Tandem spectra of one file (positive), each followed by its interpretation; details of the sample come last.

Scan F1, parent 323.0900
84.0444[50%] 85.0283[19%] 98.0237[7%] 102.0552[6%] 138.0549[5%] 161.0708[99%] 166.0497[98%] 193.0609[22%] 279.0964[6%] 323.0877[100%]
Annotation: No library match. Candidate ion formulas, none certain: C11H19N2O7S+, score 0.22; C13H16N4O4P+, score 0.15. By mass alone: 102.0552 C4H8NO2+, 98.0237 C4H4NO2+, 85.0283 C4H5O2+, 84.0444 C4H6NO+. It comes off at 35 s.

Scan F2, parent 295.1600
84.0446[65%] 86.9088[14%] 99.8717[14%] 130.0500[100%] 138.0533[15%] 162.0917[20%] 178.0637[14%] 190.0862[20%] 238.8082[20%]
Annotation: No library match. Formula: undetermined. By mass alone: 130.0500 C5H8NO3+, 84.0446 C4H6NO+. It comes off at 49 s.

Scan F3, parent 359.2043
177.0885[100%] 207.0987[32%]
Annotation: The ion is C14H27N6O5+. Class: Organonitrogen compounds. This scan alone may not settle the call. (p = 0.91). It comes off at 63 s.
Fragment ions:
m/z 177.0885 C7H9N6+ loss of C7H18O5
Chance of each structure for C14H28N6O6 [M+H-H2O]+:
COCN(CO)c1nc(N(COC)COC)nc(N(COC)COC)n1 (0.30)
not listed (0.70)

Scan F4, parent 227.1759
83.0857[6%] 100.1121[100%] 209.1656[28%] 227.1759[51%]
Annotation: [M+H]+ of C12H22N2O2; best candidate, uncertain: 1,8-diazacyclotetradecane-2,7-dione, O=C1CCCCC(=O)NCCCCCCN1. (p = 0.64). It comes off at 75 s.
Fragment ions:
m/z 227.1759 C12H23N2O2+ (precursor)
m/z 209.1656 C12H21N2O+ loss of H2O
m/z 100.1121 C6H14N+ loss of C6H9NO2
m/z 83.0857 C6H11+ loss of C6H12N2O2
Chance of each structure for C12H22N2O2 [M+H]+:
1,8-diazacyclotetradecane-2,7-dione, O=C1CCCCC(=O)NCCCCCCN1 (0.64)
not listed (0.36)

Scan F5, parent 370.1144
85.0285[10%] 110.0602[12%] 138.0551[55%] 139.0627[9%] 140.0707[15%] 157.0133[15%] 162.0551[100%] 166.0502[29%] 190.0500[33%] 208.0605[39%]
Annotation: Likely formula C16H19NO9 ([M+H]+, ion C16H20NO9+). (p = 0.75). It comes off at 88 s.
Fragment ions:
m/z 208.0605 C10H10NO4+ loss of C6H10O5
m/z 190.0500 C10H8NO3+ loss of C6H12O6
m/z 166.0502 C8H8NO3+
m/z 162.0551 C9H8NO2+
m/z 157.0133 C6H5O5+
m/z 140.0707 C7H10NO2+
m/z 138.0551 C7H8NO2+
m/z 110.0602 C6H8NO+
m/z 85.0285 C4H5O2+

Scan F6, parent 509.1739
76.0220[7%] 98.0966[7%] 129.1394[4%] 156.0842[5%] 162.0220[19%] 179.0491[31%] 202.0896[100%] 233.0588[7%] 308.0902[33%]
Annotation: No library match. Candidate ion formulas, none certain: C27H29N2O6S+, score 0.14. By mass alone: 98.0966 C6H12N+. It comes off at 98 s.

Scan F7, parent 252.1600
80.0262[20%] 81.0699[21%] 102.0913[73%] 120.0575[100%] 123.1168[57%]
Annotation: Tentative composition C14H22NO3+. (p = 0.70). It comes off at 115 s.
Fragment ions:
m/z 123.1168 C9H15+ loss of C5H7NO3
m/z 120.0575 C8H8O+•
m/z 102.0913 C5H12NO+ loss of C9H10O2
m/z 81.0699 C6H9+ loss of C8H13NO3
m/z 80.0262 C5H4O+•

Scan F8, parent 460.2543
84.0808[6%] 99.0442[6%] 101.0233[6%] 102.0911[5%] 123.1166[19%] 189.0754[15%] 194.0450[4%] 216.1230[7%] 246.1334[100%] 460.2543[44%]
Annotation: Tentative composition C22H38NO9+. (p = 0.87). It comes off at 134 s.
Fragment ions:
m/z 460.2543 C22H38NO9+ (precursor)
m/z 246.1334 C11H20NO5+
m/z 216.1230 C10H18NO4+
m/z 194.0450 C9H8NO4+
m/z 189.0754 C8H13O5+
m/z 123.1166 C9H15+
m/z 102.0911 C5H12NO+
m/z 101.0233 C4H5O3+
m/z 99.0442 C5H7O2+
m/z 84.0808 C5H10N+

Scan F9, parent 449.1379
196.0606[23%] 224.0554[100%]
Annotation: Likely formula C17H21NO12 ([M+NH4]+, ion C17H25N2O12+). (p = 0.83). It comes off at 137 s.
Fragment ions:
m/z 224.0554 C10H10NO5+
m/z 196.0606 C9H10NO4+

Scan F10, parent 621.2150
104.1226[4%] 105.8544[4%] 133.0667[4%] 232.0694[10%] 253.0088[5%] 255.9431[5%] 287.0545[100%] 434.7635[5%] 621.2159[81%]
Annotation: Tentatively COc1cc(C(O)C(COC2OC(CO)C(O)C(O)C2O)Oc2c(OC)cc(C=CCO)cc2OC)cc(OC)c1O or a related isomer (C28H38O14, [M+Na]+). This scan alone may not settle the call. (p = 0.51). It comes off at 144 s.
Fragment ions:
m/z 621.2159 C28H38NaO14+ (precursor)
m/z 287.0545 C15H11O6+
m/z 232.0694 C11H13NaO4+•
Chance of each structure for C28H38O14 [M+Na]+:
COc1cc(C(O)C(COC2OC(CO)C(O)C(O)C2O)Oc2c(OC)cc(C=CCO)cc2OC)cc(OC)c1O (0.11)
not listed (0.89)

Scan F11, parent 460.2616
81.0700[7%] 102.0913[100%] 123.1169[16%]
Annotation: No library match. Formula: undetermined. By mass alone: 123.1169 C9H15+, 102.0913 C5H12NO+, 81.0700 C6H9+. It comes off at 150 s.

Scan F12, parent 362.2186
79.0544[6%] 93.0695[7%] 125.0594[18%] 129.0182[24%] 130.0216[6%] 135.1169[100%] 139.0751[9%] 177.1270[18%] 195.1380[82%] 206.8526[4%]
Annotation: Tentative composition C17H32NO7+. (p = 0.72). It comes off at 183 s.
Fragment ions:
m/z 195.1380 C12H19O2+ loss of C5H13NO5
m/z 177.1270 C12H17O+ loss of C5H15NO6
m/z 139.0751 C8H11O2+
m/z 135.1169 C10H15+
m/z 129.0182 C5H5O4+
m/z 125.0594 C7H9O2+
m/z 93.0695 C7H9+
m/z 79.0544 C6H7+

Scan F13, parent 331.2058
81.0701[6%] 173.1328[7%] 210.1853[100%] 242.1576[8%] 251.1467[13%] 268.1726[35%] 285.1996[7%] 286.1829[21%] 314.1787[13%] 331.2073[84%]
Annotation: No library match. Candidate ion formulas, none certain: C16H31N2O3S+, score 0.83. Top candidate: [M+H]+ of C16H30N2O3S. Assuming C16H31N2O3S+: main product ions: 314.1787 C16H28NO3S+, 286.1829 C15H28NO2S+, 285.1996 C15H29N2OS+, 268.1726 C15H26NOS+, 251.1467 C15H23OS+, 242.1576 C13H24NOS+, 210.1853 C13H24NO+, 173.1328 C13H17+, 81.0701 C6H9+. Losses from the precursor: NH3 to 314.1787. It comes off at 187 s.

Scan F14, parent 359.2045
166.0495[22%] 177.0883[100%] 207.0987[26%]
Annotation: Tentative composition C14H27N6O5+. This scan alone may not settle the call. (p = 0.79). It comes off at 224 s.
Fragment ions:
m/z 207.0987 C7H15N2O5+ loss of C7H12N4
m/z 177.0883 C7H9N6+ loss of C7H18O5
m/z 166.0495 C8H8NO3+ loss of C6H19N5O2
Chance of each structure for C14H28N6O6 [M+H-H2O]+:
COCN(CO)c1nc(N(COC)COC)nc(N(COC)COC)n1 (0.30)
not listed (0.70)

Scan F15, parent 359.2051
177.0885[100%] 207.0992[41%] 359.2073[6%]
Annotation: The ion is C14H27N6O5+. Class: Organonitrogen compounds. (p = 0.97). It comes off at 274 s.
Fragment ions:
m/z 359.2073 C14H27N6O5+ (precursor)
m/z 207.0992 C10H13N3O2+•
m/z 177.0885 C7H9N6+ loss of C7H18O5
Chance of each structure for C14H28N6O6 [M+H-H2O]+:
COCN(CO)c1nc(N(COC)COC)nc(N(COC)COC)n1 (0.30)
not listed (0.70)

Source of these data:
Organism or sample type: Zea mays
MS platform: Q-Exactive
Preparation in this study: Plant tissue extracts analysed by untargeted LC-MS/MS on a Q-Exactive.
Material: root
Time: time point T1
Treatment: uninoculated control
Project: Corn Time Laps II
Keywords: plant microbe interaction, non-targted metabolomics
